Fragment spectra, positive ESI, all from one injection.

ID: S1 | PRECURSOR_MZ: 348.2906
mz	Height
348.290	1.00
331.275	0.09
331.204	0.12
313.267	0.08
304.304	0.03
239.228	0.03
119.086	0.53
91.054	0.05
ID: By mass alone: 119.086 C9H11+, 91.054 C7H7+. Candidate ion formulas, none certain: C22H38NO2+ (score 0.19, explains 31%). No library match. Retention time: 2.0 min.

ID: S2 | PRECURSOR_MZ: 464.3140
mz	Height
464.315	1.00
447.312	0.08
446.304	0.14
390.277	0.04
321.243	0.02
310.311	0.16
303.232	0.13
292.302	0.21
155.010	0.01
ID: Composition C23H47NO6P+; not identified further. Class: Glycerophospholipids. Retention time: 2.1 min.
Peak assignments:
  m/z 464.315 C23H47NO6P+ (precursor)
  m/z 446.304 C23H45NO5P+ loss of H2O
  m/z 390.277 C20H41NO4P+ loss of C3H6O2
  m/z 321.243 C20H33O3+
  m/z 310.311 C20H40NO+
  m/z 303.232 C20H31O2+
  m/z 155.010 C3H8O5P+

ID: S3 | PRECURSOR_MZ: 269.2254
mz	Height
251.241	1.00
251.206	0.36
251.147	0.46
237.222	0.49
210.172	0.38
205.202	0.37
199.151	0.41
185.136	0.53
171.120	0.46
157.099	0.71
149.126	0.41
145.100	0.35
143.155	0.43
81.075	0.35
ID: No confident formula. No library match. Retention time: 2.1 min.

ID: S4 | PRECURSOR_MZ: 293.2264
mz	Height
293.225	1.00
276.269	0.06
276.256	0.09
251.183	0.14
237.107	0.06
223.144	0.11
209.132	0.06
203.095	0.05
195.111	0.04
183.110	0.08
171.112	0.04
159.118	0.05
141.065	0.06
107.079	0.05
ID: No confident formula. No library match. Retention time: 2.0 min.

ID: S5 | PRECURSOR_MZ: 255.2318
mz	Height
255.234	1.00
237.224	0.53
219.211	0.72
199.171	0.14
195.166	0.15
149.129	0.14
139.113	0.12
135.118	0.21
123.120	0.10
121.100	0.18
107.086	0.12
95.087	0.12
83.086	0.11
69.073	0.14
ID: Losses from the precursor: 2 H2O to 219.211. By mass alone: 83.086 C6H11+. No confident formula. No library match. Retention time: 2.1 min.

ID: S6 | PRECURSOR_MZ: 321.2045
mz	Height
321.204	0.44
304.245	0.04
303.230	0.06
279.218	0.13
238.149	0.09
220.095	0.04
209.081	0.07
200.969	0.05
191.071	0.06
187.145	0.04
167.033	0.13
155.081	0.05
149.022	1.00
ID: Ion formula probably C19H29O4+. This scan alone may not settle the call. Retention time: 2.0 min.

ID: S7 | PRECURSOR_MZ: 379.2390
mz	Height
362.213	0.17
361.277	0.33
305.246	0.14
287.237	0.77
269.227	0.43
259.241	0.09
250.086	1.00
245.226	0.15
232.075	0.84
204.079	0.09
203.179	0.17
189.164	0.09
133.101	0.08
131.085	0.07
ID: Tentatively Octocrylene, CCCCC(CC)COC(=O)C(C#N)=C(c1ccccc1)c1ccccc1 (C24H27NO2, [M+NH4]+). Retention time: 2.1 min.

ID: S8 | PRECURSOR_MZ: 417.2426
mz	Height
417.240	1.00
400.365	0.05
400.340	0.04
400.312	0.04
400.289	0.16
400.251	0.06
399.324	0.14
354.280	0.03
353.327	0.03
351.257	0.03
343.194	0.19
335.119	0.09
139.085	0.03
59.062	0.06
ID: No confident formula. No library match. Retention time: 2.1 min.

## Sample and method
Source: Mus musculus
Method: QTOF positive mode
Genotype: RAGE knockout
Material: macrophages
Treatment: adipocyte conditioned medium, palmitate + oleate
Data set: Metabolomics Workbench ST000684 - GNPS - Effect of fatty acids on macrophage (wild type versus knockout) lipid levels
Tags: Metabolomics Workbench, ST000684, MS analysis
